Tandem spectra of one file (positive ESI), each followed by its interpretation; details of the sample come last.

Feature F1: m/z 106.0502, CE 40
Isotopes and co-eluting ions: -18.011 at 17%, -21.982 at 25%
60.045 / 1000 "C2H6NO+"
69.983 / 68
70.980 / 81
72.044 / 40
79.055 / 406
88.040 / 130 "C3H6NO2+"
88.991 / 73
91.054 / 169
95.049 / 49
97.008 / 44
97.062 / 97
98.068 / 57
106.050 / 56 "C3H8NO3+ precursor"
Assignment: [M+H]+ of C3H7NO3, probably SERINE, NC(CO)C(=O)O. This scan alone may not settle the call. Estimated probability 0.78. RT 1.4 min.
Chance of each structure for C3H7NO3 [M+H]+: SERINE, NC(CO)C(=O)O, p=78%; none of these, p=22%

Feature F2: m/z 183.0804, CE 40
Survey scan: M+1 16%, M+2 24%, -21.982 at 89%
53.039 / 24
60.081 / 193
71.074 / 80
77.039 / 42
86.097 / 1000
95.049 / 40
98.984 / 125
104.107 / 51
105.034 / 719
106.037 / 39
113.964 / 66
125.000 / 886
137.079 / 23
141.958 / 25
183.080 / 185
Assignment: Mass differences fit C6H6 to 105.034. Low-mass fragments fit 104.107 C5H14NO+, 86.097 C5H12N+, 60.081 C3H10N+. RT 1.3 min.

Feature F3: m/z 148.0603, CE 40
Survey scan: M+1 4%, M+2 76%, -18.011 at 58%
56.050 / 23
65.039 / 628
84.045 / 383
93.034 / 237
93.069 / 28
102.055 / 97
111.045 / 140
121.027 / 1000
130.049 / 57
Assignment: The ion is C5H10NO4+. Some main peaks are unassigned, so the spectrum may be mixed. RT 1.3 min.

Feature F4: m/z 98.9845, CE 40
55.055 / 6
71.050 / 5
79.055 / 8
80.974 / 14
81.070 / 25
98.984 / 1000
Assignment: Mass differences fit H2O to 80.974. RT 1.3 min.

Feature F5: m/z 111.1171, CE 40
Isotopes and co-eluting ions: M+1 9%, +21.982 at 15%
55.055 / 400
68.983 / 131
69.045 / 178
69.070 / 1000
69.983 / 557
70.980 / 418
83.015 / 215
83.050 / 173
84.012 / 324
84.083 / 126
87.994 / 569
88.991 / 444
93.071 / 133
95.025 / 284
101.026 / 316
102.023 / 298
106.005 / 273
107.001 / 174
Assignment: Mass differences fit C3H6 to 69.070, C4H8 to 55.055. Low-mass fragments fit 69.070 C5H9+. RT 1.4 min.

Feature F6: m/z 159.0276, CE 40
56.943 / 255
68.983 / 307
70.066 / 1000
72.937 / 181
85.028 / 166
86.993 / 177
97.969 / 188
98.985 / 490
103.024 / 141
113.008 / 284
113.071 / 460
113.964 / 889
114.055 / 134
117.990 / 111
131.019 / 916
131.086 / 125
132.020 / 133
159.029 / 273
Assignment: The ion is C5H4N4NaO+. Possibly formed in the source. Some main peaks are unassigned, so the spectrum may be mixed. The spectrum may be mixed. RT 1.4 min.

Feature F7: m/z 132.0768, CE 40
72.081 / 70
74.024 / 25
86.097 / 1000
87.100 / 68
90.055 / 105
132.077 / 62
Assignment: The ion is C4H10N3O2+. Some main peaks are unassigned, so the spectrum may be mixed. The spectrum may be mixed. RT 1.3 min.

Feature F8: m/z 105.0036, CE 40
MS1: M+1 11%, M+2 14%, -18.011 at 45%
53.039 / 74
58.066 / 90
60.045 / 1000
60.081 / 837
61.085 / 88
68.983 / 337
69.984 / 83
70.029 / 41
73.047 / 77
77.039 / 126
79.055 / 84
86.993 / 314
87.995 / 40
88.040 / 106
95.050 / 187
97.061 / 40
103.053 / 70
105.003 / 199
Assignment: Mass differences fit H2O to 86.993, 2 H2O to 68.983. RT 1.3 min.

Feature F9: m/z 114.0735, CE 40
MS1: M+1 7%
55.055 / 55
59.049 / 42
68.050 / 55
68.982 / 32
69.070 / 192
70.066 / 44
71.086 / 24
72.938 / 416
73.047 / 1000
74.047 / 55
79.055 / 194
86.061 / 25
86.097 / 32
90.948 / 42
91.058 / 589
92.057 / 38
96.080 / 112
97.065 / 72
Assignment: Unassigned. RT 1.4 min.

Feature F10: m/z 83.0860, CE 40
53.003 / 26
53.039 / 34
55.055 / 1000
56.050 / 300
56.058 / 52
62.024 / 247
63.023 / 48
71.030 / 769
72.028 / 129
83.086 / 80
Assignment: Mass differences fit C2H4 to 55.055. Low-mass fragments fit 55.055 C4H7+. The spectrum may be mixed. RT 1.4 min.

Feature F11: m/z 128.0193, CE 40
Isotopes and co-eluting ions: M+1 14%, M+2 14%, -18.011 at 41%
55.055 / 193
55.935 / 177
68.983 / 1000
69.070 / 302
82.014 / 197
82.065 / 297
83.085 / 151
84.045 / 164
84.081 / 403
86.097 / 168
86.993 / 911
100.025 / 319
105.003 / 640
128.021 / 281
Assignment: Probably not a sample metabolite as such: magnesium adduct ion, MgC3H6NO3+. Estimated probability 0.62. RT 1.3 min.

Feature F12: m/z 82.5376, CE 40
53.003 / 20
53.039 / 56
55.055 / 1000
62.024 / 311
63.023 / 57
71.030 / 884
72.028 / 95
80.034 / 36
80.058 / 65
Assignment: Unknown. The spectrum may be mixed. RT 1.4 min.

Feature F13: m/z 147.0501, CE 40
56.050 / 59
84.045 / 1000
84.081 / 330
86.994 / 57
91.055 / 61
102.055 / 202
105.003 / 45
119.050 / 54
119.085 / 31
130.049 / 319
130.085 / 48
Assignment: Unassigned. The spectrum may be mixed. RT 1.4 min.

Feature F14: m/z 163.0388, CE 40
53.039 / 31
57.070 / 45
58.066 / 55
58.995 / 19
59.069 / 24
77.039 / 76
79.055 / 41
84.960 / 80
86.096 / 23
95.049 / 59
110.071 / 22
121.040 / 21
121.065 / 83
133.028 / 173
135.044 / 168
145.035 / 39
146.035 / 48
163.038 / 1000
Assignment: Mass differences fit CO to 135.044, CH2O to 133.028, C3H2O3 to 77.039. Low-mass fragments fit 79.055 C6H7+, 77.039 C6H5+, 58.066 C3H8N+, 53.039 C4H5+. The spectrum may be mixed. RT 1.3 min.

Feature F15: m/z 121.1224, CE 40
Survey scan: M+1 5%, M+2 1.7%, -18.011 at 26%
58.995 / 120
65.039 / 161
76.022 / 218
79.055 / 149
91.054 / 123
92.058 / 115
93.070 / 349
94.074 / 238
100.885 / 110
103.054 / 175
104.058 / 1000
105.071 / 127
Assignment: Not annotated. RT 1.4 min.

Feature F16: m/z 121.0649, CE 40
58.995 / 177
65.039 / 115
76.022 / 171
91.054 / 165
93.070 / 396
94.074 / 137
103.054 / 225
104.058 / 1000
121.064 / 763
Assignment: The ion is C8H9O+. The spectrum may be mixed. RT 1.4 min.

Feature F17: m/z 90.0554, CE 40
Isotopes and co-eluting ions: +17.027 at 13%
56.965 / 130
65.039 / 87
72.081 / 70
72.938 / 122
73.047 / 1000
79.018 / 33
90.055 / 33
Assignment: Reads as siloxane background ion. Estimated probability 0.95. RT 1.4 min.

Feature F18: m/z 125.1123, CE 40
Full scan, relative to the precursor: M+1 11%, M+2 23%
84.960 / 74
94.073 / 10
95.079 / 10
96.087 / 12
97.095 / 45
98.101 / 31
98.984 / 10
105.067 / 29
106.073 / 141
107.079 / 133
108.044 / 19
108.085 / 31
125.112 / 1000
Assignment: Mass differences fit HCN to 98.101. RT 1.3 min.

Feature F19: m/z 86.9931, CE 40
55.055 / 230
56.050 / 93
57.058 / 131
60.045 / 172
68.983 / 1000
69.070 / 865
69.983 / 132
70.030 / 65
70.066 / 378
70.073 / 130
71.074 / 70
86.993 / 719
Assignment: Mass differences fit H2O to 68.983. The spectrum may be mixed. RT 1.4 min.

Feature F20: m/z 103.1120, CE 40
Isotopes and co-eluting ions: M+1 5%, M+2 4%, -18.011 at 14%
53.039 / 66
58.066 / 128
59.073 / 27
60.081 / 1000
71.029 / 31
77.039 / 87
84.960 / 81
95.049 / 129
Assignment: Ion formula probably C6H15O+. Another ion of the same compound would help confirm this. Some main peaks are unassigned, so the spectrum may be mixed. RT 1.4 min.

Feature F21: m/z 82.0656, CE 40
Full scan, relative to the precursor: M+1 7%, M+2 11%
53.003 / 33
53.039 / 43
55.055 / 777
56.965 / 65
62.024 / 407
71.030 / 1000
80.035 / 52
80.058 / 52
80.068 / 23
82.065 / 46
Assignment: Mass differences fit HCN to 55.055. Low-mass fragments fit 55.055 C4H7+. RT 1.3 min.

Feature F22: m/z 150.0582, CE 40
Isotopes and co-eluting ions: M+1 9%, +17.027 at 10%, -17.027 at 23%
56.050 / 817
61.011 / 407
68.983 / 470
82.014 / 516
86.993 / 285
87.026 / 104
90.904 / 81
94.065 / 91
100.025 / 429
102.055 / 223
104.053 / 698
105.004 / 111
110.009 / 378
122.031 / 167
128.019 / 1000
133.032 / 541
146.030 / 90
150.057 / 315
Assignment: The ion is C5H12NO2S+. RT 1.4 min.

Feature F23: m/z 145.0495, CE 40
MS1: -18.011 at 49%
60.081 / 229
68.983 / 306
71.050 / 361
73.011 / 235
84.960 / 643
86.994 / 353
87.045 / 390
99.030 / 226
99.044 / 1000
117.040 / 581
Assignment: The ion is C6H9O4+. Some main peaks are unassigned, so the spectrum may be mixed. RT 1.4 min.

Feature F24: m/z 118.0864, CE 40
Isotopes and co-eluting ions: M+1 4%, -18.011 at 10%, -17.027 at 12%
55.055 / 102 "C4H7+"
56.943 / 26
58.066 / 166 "C3H8N+"
59.074 / 197
72.081 / 724 "C4H10N+"
72.938 / 27
73.084 / 25
79.055 / 24
90.948 / 26
91.054 / 1000
92.025 / 23
103.053 / 20
118.086 / 952 "C5H12NO2+ precursor"
Assignment: The ion is C5H12NO2+. Estimated probability 1.00. RT 1.4 min.

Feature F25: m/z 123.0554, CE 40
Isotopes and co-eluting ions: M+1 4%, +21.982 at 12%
77.039 / 12
78.034 / 22 "C5H4N+"
79.055 / 76
80.050 / 227 "C5H6N+"
81.070 / 38
95.049 / 57
96.044 / 55 "C5H6NO+"
105.067 / 16
106.029 / 16 "C6H4NO+"
106.073 / 33
123.055 / 1000 "C6H7N2O+ precursor"
Assignment: Tentatively Nicotinamide, NC(=O)c1cccnc1 (C6H6N2O, [M+H]+). Estimated probability 0.68. RT 1.4 min.
Chance of each structure for C6H6N2O [M+H]+: Nicotinamide, NC(=O)c1cccnc1, p=68%; none of these, p=32%

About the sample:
Species: Homo sapiens
MS platform: Thermo Q Exactive HF-X Orbitrap
Genotype: ESRP1 knockdown (shRNA)
Method: positive ion mode
Strain: SNU-668 Erastin-resistant
Material: gastric cancer cells
Sample metadata: chromatography: Reversed phase; ACQUITY UPLC HSS T3 (100 x 2.1 mm, 1.8 µm); treatment: Knockout
Dataset: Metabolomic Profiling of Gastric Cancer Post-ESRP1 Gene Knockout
